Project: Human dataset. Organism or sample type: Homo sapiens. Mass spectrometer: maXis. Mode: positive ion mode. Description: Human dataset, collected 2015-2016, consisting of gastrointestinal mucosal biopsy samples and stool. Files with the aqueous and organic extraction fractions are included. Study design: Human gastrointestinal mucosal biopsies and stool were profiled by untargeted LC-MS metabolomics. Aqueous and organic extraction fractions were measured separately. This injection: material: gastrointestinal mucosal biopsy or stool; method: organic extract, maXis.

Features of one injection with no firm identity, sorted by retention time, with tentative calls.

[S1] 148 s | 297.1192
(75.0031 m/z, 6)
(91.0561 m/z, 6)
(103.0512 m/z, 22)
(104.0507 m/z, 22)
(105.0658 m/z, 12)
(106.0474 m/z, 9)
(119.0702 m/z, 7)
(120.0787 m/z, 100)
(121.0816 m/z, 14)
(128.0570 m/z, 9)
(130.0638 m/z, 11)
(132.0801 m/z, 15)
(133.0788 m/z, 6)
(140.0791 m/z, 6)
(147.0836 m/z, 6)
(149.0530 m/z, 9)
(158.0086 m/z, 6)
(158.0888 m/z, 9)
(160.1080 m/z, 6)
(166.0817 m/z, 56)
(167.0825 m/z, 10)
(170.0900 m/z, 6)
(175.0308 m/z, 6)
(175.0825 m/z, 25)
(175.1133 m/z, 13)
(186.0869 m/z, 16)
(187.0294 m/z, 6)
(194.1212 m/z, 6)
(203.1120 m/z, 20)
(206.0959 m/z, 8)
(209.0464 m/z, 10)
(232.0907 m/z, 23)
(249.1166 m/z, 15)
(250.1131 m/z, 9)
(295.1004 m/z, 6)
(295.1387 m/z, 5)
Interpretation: Mass differences fit CH4S to 249.1166. Low-mass fragments fit 132.0801 C9H10N+, 119.0702 C5H11O3+. No confident formula. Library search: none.

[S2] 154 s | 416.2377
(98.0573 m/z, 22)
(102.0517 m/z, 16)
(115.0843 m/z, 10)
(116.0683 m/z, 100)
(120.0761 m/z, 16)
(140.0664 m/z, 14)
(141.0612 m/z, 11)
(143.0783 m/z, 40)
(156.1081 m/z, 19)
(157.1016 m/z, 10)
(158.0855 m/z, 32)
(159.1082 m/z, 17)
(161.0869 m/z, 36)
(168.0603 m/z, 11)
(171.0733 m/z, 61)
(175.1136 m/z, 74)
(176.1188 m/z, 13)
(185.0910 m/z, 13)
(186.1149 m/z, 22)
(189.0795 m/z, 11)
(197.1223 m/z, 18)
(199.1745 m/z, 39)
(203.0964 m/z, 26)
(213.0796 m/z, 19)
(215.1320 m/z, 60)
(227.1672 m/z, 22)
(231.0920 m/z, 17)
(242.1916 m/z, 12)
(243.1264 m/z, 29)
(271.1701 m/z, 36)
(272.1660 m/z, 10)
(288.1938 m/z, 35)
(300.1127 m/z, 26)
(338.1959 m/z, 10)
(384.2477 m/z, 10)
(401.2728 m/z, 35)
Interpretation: Low-mass fragments fit 157.1016 C12H13+. No confident formula. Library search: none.

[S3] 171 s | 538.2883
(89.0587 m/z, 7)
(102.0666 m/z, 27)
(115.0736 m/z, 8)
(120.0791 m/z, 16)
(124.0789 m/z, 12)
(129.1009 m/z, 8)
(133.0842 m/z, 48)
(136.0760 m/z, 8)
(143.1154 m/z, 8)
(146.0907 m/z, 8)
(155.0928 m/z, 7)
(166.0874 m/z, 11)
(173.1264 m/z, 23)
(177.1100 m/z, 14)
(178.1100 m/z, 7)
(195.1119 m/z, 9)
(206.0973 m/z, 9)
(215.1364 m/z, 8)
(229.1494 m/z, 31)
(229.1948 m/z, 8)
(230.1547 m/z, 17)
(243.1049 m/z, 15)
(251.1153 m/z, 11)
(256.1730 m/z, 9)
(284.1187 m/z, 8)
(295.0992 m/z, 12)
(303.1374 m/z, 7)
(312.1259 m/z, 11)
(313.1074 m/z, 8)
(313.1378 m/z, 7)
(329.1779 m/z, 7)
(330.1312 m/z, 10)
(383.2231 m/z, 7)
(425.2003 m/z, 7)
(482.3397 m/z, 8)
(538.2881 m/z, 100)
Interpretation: Low-mass fragments fit 136.0760 C8H10NO+, 89.0587 C4H9O2+. Often a marker: 136.0760 (tyrosine immonium); isomers are possible. No confident formula. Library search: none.

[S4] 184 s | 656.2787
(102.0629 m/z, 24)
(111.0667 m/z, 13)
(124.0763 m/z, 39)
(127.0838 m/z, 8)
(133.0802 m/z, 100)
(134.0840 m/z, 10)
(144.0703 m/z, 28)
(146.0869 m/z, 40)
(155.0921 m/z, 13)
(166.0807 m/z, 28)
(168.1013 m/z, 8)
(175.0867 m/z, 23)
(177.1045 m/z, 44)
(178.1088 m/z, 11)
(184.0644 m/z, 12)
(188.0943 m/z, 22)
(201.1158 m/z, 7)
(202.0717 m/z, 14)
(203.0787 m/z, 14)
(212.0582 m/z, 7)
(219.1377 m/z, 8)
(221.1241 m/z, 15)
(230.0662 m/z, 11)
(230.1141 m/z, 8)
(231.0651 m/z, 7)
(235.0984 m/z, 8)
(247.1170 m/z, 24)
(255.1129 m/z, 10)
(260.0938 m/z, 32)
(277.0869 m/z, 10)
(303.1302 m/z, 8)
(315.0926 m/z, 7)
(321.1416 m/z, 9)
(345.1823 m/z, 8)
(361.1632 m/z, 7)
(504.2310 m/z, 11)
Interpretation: Low-mass fragments fit 155.0921 C6H11N4O+, 124.0763 C7H10NO+. No confident formula. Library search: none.

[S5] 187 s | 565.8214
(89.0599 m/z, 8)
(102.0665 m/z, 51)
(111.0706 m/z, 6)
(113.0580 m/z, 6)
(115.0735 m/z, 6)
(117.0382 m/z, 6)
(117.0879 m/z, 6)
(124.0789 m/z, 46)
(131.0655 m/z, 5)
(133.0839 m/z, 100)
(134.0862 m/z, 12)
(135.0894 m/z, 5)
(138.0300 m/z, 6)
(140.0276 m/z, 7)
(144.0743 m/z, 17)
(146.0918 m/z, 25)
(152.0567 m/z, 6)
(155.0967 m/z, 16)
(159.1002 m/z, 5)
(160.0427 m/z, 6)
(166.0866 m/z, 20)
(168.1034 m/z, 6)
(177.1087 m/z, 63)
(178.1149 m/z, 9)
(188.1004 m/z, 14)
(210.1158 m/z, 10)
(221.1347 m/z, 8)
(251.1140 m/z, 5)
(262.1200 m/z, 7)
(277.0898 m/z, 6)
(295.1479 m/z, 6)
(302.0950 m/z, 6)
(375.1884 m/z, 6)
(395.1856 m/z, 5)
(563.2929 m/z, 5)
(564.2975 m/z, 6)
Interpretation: Low-mass fragments fit 146.0918 C5H12N3O2+, 89.0599 C4H9O2+. No confident formula. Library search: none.

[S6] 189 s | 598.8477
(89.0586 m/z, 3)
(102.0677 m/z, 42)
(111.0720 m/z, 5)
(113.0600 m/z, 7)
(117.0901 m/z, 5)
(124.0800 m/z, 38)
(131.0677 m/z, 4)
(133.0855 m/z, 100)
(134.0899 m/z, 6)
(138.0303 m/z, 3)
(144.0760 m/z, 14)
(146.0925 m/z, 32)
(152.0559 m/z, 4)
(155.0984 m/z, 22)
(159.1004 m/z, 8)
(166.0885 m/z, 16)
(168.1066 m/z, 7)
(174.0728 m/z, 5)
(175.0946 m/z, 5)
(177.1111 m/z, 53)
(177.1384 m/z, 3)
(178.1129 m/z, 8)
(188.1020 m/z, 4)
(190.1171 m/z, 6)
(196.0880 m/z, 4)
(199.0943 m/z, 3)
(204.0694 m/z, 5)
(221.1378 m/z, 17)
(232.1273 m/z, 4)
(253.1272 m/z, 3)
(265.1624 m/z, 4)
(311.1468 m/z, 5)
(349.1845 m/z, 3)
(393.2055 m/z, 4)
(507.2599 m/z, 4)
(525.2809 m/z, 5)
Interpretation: Low-mass fragments fit 144.0760 C5H10N3O2+, 113.0600 C6H9O2+. No confident formula. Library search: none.

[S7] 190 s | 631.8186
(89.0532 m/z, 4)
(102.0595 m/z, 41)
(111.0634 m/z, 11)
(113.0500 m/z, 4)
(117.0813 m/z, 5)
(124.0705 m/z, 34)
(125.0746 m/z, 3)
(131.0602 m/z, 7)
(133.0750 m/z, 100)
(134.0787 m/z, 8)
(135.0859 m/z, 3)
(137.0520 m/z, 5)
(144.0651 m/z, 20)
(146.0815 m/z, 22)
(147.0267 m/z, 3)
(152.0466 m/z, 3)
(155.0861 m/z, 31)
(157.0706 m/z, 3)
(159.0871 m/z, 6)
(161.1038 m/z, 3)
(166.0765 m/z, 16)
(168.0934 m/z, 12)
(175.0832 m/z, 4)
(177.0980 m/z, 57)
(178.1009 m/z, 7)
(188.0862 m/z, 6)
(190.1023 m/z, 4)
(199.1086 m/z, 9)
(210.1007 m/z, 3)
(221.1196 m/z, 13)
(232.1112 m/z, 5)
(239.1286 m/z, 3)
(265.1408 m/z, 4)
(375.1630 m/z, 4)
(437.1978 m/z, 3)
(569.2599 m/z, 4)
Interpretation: Low-mass fragments fit 155.0861 C12H11+, 146.0815 C6H12NO3+, 144.0651 C6H10NO3+, 133.0750 C8H9N2+, 131.0602 C8H7N2+. No confident formula. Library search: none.

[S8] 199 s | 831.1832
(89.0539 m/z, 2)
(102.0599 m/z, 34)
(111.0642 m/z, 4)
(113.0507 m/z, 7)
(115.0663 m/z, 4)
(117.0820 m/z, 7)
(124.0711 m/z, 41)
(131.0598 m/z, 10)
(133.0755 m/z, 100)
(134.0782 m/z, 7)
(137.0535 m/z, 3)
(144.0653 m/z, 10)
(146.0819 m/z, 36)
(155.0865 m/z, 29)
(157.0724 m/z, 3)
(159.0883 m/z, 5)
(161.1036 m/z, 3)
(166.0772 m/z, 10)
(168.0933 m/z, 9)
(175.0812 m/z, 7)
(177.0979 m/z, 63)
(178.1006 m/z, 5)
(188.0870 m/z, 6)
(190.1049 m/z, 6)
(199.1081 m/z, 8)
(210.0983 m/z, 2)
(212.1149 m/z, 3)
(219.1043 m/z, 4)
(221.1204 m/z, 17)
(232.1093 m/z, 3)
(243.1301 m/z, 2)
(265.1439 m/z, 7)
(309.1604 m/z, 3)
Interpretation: Low-mass fragments fit 146.0819 C6H12NO3+, 144.0653 C6H10NO3+, 133.0755 C8H9N2+, 131.0598 C8H7N2+. No confident formula. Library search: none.
